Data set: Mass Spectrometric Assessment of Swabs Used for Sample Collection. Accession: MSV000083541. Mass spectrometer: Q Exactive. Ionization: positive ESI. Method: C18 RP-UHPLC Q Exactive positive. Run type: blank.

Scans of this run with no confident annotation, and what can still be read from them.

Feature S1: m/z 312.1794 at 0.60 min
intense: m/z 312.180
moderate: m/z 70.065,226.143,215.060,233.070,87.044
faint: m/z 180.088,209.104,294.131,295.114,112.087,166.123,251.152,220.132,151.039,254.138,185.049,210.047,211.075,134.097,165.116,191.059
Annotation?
Neutral losses: C6H10O4 to 166.123. Small ions: 166.123 C10H16NO+, 134.097 C9H12N+, 112.087 C5H10N3+, 87.044 C4H7O2+, 70.065 C4H8N+. Commonly read as 70.065 (proline immonium), though other structures fit.

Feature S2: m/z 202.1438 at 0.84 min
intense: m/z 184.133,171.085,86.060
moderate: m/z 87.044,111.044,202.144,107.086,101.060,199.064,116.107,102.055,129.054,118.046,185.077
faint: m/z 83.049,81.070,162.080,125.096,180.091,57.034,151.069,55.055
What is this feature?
Ion C10H20NO3+, likely [M+H]+ of C10H19NO3; structure open.
Fragment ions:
- 202.144 C10H20NO3+ (precursor)
- 184.133 C10H18NO2+ loss of H2O
- 129.054 C6H9O3+ loss of C4H11N
- 116.107 C6H14NO+ loss of C4H6O2
- 111.044 C6H7O2+ loss of C4H13NO
- 107.086 C8H11+ loss of C2H9NO3
- 102.055 C4H8NO2+ loss of C6H12O
- 101.060 C5H9O2+ loss of C5H11NO
- 87.044 C4H7O2+ loss of C6H13NO
- 86.060 C4H8NO+ loss of C6H12O2
- 83.049 C5H7O+ loss of C5H13NO2
- 81.070 C6H9+ loss of C4H11NO3
- 57.034 C3H5O+ loss of C7H15NO2
- 55.055 C4H7+ loss of C6H13NO3

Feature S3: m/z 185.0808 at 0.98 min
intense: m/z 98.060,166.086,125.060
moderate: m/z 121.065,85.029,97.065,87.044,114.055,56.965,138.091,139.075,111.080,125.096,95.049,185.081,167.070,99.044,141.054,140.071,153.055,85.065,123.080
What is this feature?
Ion formula C9H13O4+; adduct and structure open.
Fragment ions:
- 185.081 C9H13O4+ (precursor)
- 167.070 C9H11O3+ loss of H2O
- 153.055 C8H9O3+ loss of CH4O
- 141.054 C7H9O3+ loss of C2H4O
- 139.075 C8H11O2+ loss of CH2O2
- 125.060 C7H9O2+ loss of C2H4O2
- 121.065 C8H9O+ loss of CH2O2 + H2O
- 111.080 C7H11O+ loss of C2H2O3
- 99.044 C5H7O2+ loss of C4H6O2
- 97.065 C6H9O+ loss of C3H4O3
- 95.049 C6H7O+ loss of C3H6O3
- 87.044 C4H7O2+ loss of C5H6O2
- 85.065 C5H9O+ loss of C4H4O3
- 85.029 C4H5O2+ loss of C5H8O2

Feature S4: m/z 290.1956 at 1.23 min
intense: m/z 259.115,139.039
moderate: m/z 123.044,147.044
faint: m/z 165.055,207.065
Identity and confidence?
No annotation.

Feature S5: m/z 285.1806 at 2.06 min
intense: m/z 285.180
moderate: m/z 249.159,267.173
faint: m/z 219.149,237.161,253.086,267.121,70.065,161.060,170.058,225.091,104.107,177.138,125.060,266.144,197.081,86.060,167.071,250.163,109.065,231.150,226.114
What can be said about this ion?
Ion formula probably C14H25N2O4+. Another ion of the same compound would help confirm this.
Fragment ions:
- 285.180 C14H25N2O4+ (precursor)
- 249.159 C14H21N2O2+ loss of 2 H2O
- 237.161 C13H21N2O2+ loss of CH4O2
- 231.150 C14H19N2O+ loss of 3 H2O
- 219.149 C13H19N2O+ loss of CH6O3
- 197.081 C10H13O4+ loss of C4H12N2
- 177.138 C11H17N2+ loss of C3H8O4
- 170.058 C8H10O4+•
- 167.071 C9H11O3+ loss of C5H14N2O
- 125.060 C7H9O2+ loss of C7H16N2O2
- 109.065 C7H9O+ loss of C7H16N2O3
- 104.107 C5H14NO+ loss of C9H11NO3
- 86.060 C4H8NO+ loss of C10H17NO3
- 70.065 C4H8N+

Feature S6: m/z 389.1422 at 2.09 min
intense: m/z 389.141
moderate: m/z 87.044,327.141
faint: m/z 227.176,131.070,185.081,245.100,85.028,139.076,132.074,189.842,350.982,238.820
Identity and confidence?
Small ions: 139.076 C8H11O2+, 131.070 C6H11O3+, 87.044 C4H7O2+, 85.028 C4H5O2+.

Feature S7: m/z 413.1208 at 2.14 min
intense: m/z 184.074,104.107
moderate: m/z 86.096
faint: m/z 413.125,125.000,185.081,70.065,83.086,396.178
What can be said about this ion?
Small ions: 104.107 C5H14NO+, 86.096 C5H12N+. Commonly read as 104.107 (choline), though other structures fit.

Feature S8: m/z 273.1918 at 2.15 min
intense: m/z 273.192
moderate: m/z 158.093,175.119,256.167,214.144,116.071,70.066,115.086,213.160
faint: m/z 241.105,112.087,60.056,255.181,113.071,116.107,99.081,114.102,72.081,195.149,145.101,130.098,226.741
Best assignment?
[M+H]+ of C12H24N4O3; a weak lead is Arg-C6:0, CCCCCC(=O)NC(CCCNC(=N)N)C(=O)O or something close to it. This structure is predicted, not taken from a compound database. Likely class: Carboxylic acids and derivatives.
Ranked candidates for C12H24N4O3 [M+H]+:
- Arg-C6:0, CCCCCC(=O)NC(CCCNC(=N)N)C(=O)O (in silico) (66%)
- not listed (34%)
Fragment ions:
- 273.192 C12H25N4O3+ (precursor)
- 255.181 C12H23N4O2+ loss of H2O
- 214.144 C11H20NO3+ loss of CH5N3
- 213.160 C11H21N2O2+ loss of CH4N2O
- 195.149 C11H19N2O+ loss of CH6N2O2
- 175.119 C6H15N4O2+ loss of C6H10O
- 158.093 C6H12N3O2+ loss of C6H13NO
- 130.098 C5H12N3O+ loss of C7H13NO2
- 116.107 C6H14NO+ loss of C6H11N3O2
- 116.071 C5H10NO2+ loss of C7H15N3O
- 115.086 C5H11N2O+ loss of C7H14N2O2
- 114.102 C5H12N3+ loss of C7H13NO3
- 113.071 C5H9N2O+ loss of C7H16N2O2
- 112.087 C5H10N3+ loss of C7H15NO3
- 99.081 C6H11O+ loss of C6H14N4O2
- 72.081 C4H10N+
- 70.066 C4H8N+

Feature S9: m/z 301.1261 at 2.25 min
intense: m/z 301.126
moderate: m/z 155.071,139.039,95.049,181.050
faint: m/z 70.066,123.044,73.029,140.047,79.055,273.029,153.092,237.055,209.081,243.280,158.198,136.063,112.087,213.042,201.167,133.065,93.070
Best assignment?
Small ions: 123.044 C7H7O2+, 95.049 C6H7O+, 93.070 C7H9+, 79.055 C6H7+, 73.029 C3H5O2+, 70.066 C4H8N+. Commonly read as 70.066 (proline immonium), though other structures fit.

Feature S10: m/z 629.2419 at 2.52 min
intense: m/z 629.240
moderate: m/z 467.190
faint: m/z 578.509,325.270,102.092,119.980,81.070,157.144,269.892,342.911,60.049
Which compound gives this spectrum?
Neutral losses: C6H10O5 to 467.190. Small ions: 102.092 C5H12NO+, 81.070 C6H9+.

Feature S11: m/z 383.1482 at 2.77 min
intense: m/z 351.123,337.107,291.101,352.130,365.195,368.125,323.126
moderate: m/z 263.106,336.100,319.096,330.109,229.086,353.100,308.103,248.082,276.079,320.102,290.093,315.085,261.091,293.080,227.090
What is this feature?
Neutral losses: CH4O to 351.123, C2H6O to 337.107, C5H8 to 315.085. Candidate ion formulas, none certain: C14H27N2O8S+ 0.15.

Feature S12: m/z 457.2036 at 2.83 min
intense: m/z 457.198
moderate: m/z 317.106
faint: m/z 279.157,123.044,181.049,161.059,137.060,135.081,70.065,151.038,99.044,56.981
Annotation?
Small ions: 137.060 C8H9O2+, 135.081 C9H11O+, 123.044 C7H7O2+, 99.044 C5H7O2+, 70.065 C4H8N+. Commonly read as 70.065 (proline immonium), though other structures fit.

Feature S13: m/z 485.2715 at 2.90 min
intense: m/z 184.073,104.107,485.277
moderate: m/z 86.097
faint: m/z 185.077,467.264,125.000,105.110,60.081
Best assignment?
Small ions: 104.107 C5H14NO+, 86.097 C5H12N+, 60.081 C3H10N+. Commonly read as 104.107 (choline), though other structures fit.

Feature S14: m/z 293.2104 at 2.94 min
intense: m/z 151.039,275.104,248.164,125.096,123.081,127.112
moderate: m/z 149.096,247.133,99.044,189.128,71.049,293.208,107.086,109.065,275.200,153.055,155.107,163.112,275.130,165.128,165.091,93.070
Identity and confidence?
Ion C18H29O3+, likely [M+H]+ of C18H28O3; structure open.
Fragment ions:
- 293.208 C18H29O3+ (precursor)
- 275.200 C18H27O2+ loss of H2O
- 189.128 C13H17O+ loss of C5H12O2
- 165.128 C11H17O+ loss of C7H12O2
- 165.091 C10H13O2+ loss of C8H16O
- 163.112 C11H15O+ loss of C7H14O2
- 155.107 C9H15O2+ loss of C9H14O
- 153.055 C8H9O3+ loss of C10H20
- 151.039 C8H7O3+ loss of C10H22
- 149.096 C10H13O+ loss of C8H16O2
- 127.112 C8H15O+ loss of C10H14O2
- 109.065 C7H9O+ loss of C11H20O2
- 107.086 C8H11+ loss of C10H18O3
- 99.044 C5H7O2+ loss of C13H22O
- 93.070 C7H9+
- 71.049 C4H7O+

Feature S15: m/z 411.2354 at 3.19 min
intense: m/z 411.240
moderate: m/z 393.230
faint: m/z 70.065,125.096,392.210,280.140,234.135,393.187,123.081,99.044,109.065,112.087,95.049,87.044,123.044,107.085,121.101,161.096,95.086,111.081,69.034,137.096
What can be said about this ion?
Small ions: 137.096 C9H13O+, 121.101 C9H13+, 112.087 C5H10N3+, 111.081 C7H11O+, 109.065 C7H9O+, 107.085 C8H11+, 99.044 C5H7O2+, 95.086 C7H11+, 95.049 C6H7O+, 87.044 C4H7O2+, 70.065 C4H8N+, 69.034 C4H5O+. Commonly read as 70.065 (proline immonium), though other structures fit.

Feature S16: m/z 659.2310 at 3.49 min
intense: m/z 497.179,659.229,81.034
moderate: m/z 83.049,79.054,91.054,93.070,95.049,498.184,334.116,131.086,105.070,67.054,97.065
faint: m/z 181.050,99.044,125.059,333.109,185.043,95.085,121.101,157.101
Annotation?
Ion formula probably C31H40NaO14+.
Fragment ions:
- 659.229 C31H40NaO14+ (precursor)
- 497.179 C25H30NaO9+ loss of C6H10O5
- 334.116 C19H19NaO4+•
- 333.109 C19H18NaO4+
- 185.043 C6H10NaO5+
- 181.050 C9H9O4+
- 157.101 C12H13+
- 131.086 C10H11+
- 125.059 C7H9O2+
- 121.101 C9H13+
- 105.070 C8H9+
- 99.044 C5H7O2+
- 97.065 C6H9O+
- 95.085 C7H11+
- 95.049 C6H7O+
- 93.070 C7H9+
- 91.054 C7H7+
- 83.049 C5H7O+
- 81.034 C5H5O+
- 79.054 C6H7+
- 67.054 C5H7+

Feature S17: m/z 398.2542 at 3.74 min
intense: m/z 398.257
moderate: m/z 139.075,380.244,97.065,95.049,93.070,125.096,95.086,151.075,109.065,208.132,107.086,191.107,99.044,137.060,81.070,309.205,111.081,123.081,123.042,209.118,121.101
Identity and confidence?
Neutral losses: H2O to 380.244. Candidate ion formulas, none certain: C21H36NO6+ 0.84. If right, neutral C21H35NO6, [M+H]+. Assuming C21H36NO6+: fragments: 380.244 C21H34NO5+, 209.118 C12H17O3+, 208.132 C12H18NO2+, 191.107 C12H15O2+, 151.075 C9H11O2+, 139.075 C8H11O2+, 137.060 C8H9O2+, 121.101 C9H13+, 111.081 C7H11O+, 109.065 C7H9O+, 107.086 C8H11+, 99.044 C5H7O2+, 97.065 C6H9O+, 95.086 C7H11+, 95.049 C6H7O+, 93.070 C7H9+, 81.070 C6H9+.

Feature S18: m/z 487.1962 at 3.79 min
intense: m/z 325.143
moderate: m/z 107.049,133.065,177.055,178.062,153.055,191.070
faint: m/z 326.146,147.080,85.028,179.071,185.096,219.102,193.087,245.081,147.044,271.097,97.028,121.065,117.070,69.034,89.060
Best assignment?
Neutral losses: C6H10O5 to 325.143. Candidate ion formulas, none certain: C26H31O9+ 0.88. Assuming C26H31O9+: fragments: 325.143 C20H21O4+, 219.102 C13H15O3+, 191.070 C11H11O3+, 185.096 C13H13O+, 179.071 C10H11O3+, 177.055 C10H9O3+, 153.055 C8H9O3+, 147.080 C10H11O+, 133.065 C9H9O+, 107.049 C7H7O+, 85.028 C4H5O2+.

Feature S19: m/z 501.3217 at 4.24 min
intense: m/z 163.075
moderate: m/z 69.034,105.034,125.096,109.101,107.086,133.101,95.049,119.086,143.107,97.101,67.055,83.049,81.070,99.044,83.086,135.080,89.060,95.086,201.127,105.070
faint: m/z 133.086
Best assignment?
Small ions: 143.107 C8H15O2+, 135.080 C9H11O+, 133.101 C10H13+, 133.086 C6H13O3+, 119.086 C9H11+, 109.101 C8H13+, 107.086 C8H11+, 105.070 C8H9+, 99.044 C5H7O2+, 97.101 C7H13+, 95.086 C7H11+, 95.049 C6H7O+, 89.060 C4H9O2+, 83.086 C6H11+, 83.049 C5H7O+, 81.070 C6H9+, 69.034 C4H5O+, 67.055 C5H7+. Candidate ion formulas, none certain: C30H45O6+ 0.46.

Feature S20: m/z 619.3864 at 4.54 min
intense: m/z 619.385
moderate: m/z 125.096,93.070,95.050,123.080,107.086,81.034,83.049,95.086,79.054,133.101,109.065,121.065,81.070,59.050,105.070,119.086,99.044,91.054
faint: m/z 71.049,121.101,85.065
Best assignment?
Small ions: 133.101 C10H13+, 121.101 C9H13+, 121.065 C8H9O+, 119.086 C9H11+, 109.065 C7H9O+, 107.086 C8H11+, 105.070 C8H9+, 99.044 C5H7O2+, 95.086 C7H11+, 95.050 C6H7O+, 93.070 C7H9+, 91.054 C7H7+, 85.065 C5H9O+, 83.049 C5H7O+, 81.070 C6H9+, 81.034 C5H5O+, 79.054 C6H7+, 71.049 C4H7O+, 59.050 C3H7O+. Commonly read as 91.054 (benzyl or tropylium), though other structures fit. Candidate ion formulas, none certain: C34H56N2O6P+ 0.17.

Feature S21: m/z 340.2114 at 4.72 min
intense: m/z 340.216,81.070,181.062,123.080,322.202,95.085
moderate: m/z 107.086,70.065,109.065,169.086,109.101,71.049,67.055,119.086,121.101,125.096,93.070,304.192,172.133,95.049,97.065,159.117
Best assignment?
Ion C18H30NO5+, likely [M+H]+ of C18H29NO5; structure open.
Fragment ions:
- 322.202 C18H28NO4+ loss of H2O
- 304.192 C18H26NO3+ loss of 2 H2O
- 172.133 C9H18NO2+ loss of C9H12O3
- 169.086 C9H13O3+ loss of C9H17NO2
- 159.117 C12H15+ loss of C6H15NO5
- 121.101 C9H13+
- 119.086 C9H11+
- 109.101 C8H13+
- 109.065 C7H9O+
- 107.086 C8H11+
- 97.065 C6H9O+
- 95.085 C7H11+
- 95.049 C6H7O+
- 93.070 C7H9+
- 81.070 C6H9+
- 71.049 C4H7O+
- 70.065 C4H8N+
- 67.055 C5H7+

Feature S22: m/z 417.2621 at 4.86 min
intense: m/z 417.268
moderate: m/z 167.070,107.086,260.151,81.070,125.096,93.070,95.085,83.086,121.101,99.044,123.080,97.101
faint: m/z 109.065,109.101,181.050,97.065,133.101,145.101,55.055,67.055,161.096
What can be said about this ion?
Small ions: 145.101 C11H13+, 133.101 C10H13+, 121.101 C9H13+, 109.101 C8H13+, 109.065 C7H9O+, 107.086 C8H11+, 99.044 C5H7O2+, 97.101 C7H13+, 97.065 C6H9O+, 95.085 C7H11+, 93.070 C7H9+, 83.086 C6H11+, 81.070 C6H9+, 67.055 C5H7+, 55.055 C4H7+.
